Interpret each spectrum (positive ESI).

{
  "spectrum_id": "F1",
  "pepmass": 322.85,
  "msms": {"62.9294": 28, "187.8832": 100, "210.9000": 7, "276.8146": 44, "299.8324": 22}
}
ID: Likely inorganic or metal-containing ion. Confidence 0.80. Elutes at 208 s.

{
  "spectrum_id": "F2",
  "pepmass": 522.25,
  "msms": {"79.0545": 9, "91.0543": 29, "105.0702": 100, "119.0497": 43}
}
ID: Low-mass fragments fit 105.0702 C8H9+, 91.0543 C7H7+, 79.0545 C6H7+. Elutes at 209 s.

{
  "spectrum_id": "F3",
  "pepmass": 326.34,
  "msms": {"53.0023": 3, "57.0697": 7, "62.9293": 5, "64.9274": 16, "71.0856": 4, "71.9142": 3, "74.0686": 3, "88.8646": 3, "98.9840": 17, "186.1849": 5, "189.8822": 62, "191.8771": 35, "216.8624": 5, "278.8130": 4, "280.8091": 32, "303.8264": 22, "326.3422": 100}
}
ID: Low-mass fragments fit 71.0856 C5H11+, 57.0697 C4H9+. Elutes at 210 s.

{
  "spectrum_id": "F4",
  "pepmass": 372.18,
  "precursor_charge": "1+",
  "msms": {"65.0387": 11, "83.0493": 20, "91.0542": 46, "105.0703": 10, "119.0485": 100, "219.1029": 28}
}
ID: Low-mass fragments fit 105.0703 C8H9+, 91.0542 C7H7+, 83.0493 C5H7O+, 65.0387 C5H5+. Elutes at 211 s.

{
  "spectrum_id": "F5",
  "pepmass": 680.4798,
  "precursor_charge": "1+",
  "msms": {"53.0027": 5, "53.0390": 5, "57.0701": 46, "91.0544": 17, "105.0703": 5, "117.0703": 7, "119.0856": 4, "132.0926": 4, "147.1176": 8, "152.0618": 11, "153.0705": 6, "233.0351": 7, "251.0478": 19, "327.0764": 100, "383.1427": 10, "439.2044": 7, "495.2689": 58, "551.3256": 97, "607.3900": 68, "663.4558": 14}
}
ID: Low-mass fragments fit 117.0703 C9H9+, 91.0544 C7H7+, 57.0701 C4H9+. Elutes at 211 s.

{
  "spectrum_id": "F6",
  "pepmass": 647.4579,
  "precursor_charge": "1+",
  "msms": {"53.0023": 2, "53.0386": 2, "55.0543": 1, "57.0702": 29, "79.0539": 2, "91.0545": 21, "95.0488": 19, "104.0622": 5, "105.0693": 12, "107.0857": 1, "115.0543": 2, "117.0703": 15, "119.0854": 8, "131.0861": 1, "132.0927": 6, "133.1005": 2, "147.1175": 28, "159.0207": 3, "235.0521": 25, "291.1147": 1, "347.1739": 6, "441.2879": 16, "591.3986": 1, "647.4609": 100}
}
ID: Low-mass fragments fit 119.0854 C9H11+, 117.0703 C9H9+, 115.0543 C9H7+, 95.0488 C6H7O+, 91.0545 C7H7+, 79.0539 C6H7+, 57.0702 C4H9+, 53.0386 C4H5+. Elutes at 212 s.

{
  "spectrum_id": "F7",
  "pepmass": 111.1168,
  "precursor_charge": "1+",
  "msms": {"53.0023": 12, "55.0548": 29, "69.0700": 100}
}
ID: Low-mass fragments fit 69.0700 C5H9+. Elutes at 212 s.

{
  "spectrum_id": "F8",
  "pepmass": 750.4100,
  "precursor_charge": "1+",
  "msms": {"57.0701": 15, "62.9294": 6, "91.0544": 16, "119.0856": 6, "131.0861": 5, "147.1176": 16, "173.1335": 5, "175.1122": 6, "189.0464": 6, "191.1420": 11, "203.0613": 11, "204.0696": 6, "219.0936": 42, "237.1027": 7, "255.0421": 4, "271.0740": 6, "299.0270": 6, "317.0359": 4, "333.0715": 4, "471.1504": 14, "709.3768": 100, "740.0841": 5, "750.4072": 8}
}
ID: Low-mass fragments fit 119.0856 C9H11+, 91.0544 C7H7+, 57.0701 C4H9+. Elutes at 212 s.

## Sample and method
Sample origin: Homo sapiens
MS platform: Q Exactive
Preparation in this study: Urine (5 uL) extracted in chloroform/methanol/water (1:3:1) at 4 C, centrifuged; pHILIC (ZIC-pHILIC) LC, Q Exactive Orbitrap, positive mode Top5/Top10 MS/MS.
Run details: smoking: ExSmoker; material: urine; method: pHILIC, Q Exactive, positive mode MS/MS; extract: chloroform/methanol/water (1:3:1); clinical group: resistant hypertension patients
Title: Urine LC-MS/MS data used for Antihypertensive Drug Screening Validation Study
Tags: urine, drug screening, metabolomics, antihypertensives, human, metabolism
